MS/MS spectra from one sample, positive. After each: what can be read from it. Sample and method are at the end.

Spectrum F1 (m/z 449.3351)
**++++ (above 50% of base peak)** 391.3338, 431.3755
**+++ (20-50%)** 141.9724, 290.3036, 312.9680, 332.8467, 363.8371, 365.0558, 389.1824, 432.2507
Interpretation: Tentative composition C26H45N2O4+. This scan alone may not settle the call. Much of the strong signal is not assigned to this ion. RT = 32.8 min

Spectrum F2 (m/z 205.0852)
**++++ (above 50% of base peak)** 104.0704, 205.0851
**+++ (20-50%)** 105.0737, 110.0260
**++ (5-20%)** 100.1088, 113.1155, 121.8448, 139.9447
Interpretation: Tentative composition C12H13O3+. This scan alone may not settle the call. RT = 32.0 min

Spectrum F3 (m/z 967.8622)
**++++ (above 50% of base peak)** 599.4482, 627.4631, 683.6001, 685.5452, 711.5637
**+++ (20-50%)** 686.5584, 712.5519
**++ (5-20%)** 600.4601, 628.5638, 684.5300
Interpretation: Ion formula C61H116NaO6+; adduct and structure open. This ion alone may not settle the call. RT = 29.8 min

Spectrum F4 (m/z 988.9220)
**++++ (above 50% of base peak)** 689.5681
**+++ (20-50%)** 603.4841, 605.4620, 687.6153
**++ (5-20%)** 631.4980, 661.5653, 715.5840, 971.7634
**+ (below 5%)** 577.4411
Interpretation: Ion formula C63H122NO6+; adduct and structure open. This scan alone may not settle the call. Much of the strong signal is not assigned to this ion. RT = 29.6 min

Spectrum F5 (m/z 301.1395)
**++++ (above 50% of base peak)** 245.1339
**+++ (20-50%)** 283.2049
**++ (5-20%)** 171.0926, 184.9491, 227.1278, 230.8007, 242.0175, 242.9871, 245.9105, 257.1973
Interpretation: Tentative composition C16H22NaO4+. This scan alone may not settle the call. RT = 33.7 min

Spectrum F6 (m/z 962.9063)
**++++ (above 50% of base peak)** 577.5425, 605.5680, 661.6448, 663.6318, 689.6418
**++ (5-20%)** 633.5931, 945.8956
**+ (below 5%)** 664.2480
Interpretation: Ion formula C61H120NO6+; adduct and structure open. RT = 29.7 min

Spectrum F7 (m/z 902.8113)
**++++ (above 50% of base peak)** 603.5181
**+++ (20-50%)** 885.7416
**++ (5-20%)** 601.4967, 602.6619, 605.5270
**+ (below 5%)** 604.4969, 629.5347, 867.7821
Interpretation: Tentative composition C57H108NO6+. RT = 29.9 min

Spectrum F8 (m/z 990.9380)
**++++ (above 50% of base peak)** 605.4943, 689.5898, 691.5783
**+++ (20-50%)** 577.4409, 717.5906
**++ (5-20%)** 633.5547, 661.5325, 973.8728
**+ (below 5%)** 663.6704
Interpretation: Tentative composition C63H124NO6+. Much of the strong signal is not assigned to this ion. RT = 30.2 min

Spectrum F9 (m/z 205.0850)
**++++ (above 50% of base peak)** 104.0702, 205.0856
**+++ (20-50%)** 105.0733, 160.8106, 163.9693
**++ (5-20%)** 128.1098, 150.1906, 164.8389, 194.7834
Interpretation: Tentative composition C12H13O3+. This scan alone may not settle the call. RT = 32.8 min

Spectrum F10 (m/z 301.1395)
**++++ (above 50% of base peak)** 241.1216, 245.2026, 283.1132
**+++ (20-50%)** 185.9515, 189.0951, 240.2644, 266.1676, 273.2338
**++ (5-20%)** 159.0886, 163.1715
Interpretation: Tentative composition C16H22NaO4+. This scan alone may not settle the call. RT = 32.8 min

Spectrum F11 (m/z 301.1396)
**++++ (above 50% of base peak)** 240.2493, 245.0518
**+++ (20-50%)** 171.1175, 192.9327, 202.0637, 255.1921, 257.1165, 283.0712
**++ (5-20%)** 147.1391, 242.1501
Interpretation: Tentative composition C16H22NaO4+. This scan alone may not settle the call. RT = 30.9 min

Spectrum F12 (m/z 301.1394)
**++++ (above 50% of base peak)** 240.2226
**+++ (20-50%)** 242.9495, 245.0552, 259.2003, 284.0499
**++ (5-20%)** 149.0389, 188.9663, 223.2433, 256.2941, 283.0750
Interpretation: Tentative composition C16H22NaO4+. This scan alone may not settle the call. RT = 31.9 min

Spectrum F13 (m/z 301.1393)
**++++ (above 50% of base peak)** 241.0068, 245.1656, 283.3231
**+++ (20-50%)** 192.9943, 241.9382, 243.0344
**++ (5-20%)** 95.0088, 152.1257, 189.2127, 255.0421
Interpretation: Tentative composition C16H22NaO4+. This scan alone may not settle the call. RT = 30.0 min

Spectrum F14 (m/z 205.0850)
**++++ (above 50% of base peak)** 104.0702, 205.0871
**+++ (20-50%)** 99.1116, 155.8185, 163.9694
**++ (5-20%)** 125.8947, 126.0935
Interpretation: Tentative composition C12H13O3+. This scan alone may not settle the call. RT = 33.3 min

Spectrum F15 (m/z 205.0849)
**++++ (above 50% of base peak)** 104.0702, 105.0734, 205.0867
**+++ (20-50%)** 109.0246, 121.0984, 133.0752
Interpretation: Tentative composition C12H13O3+. This scan alone may not settle the call. RT = 30.1 min

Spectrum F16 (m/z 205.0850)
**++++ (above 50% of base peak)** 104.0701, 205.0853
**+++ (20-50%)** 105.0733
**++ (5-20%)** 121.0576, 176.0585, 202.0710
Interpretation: Tentative composition C12H13O3+. This scan alone may not settle the call. RT = 33.8 min

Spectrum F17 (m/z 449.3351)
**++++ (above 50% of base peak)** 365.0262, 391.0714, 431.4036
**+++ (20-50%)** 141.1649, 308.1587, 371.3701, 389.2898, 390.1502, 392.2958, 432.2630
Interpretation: Tentative composition C26H45N2O4+. This scan alone may not settle the call. Much of the strong signal is not assigned to this ion. RT = 33.8 min

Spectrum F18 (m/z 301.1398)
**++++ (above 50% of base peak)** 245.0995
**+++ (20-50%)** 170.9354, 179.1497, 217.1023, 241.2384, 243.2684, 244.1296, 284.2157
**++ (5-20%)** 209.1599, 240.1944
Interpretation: Tentative composition C16H22NaO4+. This scan alone may not settle the call. RT = 31.4 min

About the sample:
Source: Homo sapiens
Instrument: LTQ Velos ETD
Study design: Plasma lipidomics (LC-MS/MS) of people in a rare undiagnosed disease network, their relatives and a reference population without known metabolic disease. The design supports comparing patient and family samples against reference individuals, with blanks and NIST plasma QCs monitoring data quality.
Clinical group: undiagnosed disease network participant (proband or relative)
Material: blood plasma
Method: LC-MS/MS lipidomics positive mode
Title: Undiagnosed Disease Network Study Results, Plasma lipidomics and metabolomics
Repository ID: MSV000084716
